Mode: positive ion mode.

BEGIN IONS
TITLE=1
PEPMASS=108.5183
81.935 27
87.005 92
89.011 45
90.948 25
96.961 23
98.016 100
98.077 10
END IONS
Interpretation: Likely inorganic or metal-containing ion. This scan alone may not settle the call. Elutes at 10.0 min.

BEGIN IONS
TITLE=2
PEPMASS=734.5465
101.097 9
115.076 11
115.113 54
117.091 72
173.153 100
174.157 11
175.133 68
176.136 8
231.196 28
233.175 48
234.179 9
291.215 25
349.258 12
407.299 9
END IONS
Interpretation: Small ions: 115.113 C7H15O+, 115.076 C6H11O2+. Elutes at 9.9 min.

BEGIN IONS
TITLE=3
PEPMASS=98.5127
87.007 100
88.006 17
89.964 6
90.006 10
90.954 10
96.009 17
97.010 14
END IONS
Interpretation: Unassigned. Elutes at 10.0 min.

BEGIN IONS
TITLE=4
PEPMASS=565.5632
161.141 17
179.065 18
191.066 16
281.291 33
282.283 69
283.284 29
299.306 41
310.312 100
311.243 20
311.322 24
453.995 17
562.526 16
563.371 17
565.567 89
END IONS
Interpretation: Best ion formula, uncertain: C36H73N2O2+. Much of the strong signal is not assigned to this ion. Elutes at 9.9 min.

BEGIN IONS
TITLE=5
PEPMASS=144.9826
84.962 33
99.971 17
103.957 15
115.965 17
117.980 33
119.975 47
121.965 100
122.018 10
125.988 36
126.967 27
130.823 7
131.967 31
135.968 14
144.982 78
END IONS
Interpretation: Best ion formula, uncertain: C5H2N2NaS+. This scan alone may not settle the call. Much of the strong signal is not assigned to this ion. Elutes at 10.0 min.

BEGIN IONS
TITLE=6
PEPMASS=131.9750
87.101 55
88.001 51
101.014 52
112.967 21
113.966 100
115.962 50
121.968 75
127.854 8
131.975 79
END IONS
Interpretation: Likely iron adduct ion: FeC2H6NO2+. This scan alone may not settle the call. Elutes at 10.0 min.

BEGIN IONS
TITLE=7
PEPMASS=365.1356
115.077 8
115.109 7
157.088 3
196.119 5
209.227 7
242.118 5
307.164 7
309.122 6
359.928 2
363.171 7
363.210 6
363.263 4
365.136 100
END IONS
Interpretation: Best ion formula, uncertain: C20H22NaO5+. Another ion of the same compound would help confirm this. Elutes at 9.9 min.

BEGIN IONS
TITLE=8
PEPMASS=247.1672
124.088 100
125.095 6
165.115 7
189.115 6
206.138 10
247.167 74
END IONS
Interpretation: Best ion formula, uncertain: C12H19N6+. Elutes at 9.9 min.
Annotated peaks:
247.167 = precursor
124.088 = C6H10N3+ (loss of C6H9N3)

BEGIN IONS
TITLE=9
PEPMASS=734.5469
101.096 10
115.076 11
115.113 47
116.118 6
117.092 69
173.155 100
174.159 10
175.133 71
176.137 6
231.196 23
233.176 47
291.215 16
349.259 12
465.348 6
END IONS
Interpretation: Small ions: 173.155 C10H21O2+, 117.092 C6H13O2+, 115.113 C7H15O+, 115.076 C6H11O2+. Elutes at 9.9 min.

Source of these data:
Organism or sample type: Homo sapiens
Instrument: maXis
Preparation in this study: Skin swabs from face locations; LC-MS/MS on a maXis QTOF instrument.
This injection: time: day 1, 0 hours after first use; treatment: Colgate facial cleanser; material: facial skin swab
Study: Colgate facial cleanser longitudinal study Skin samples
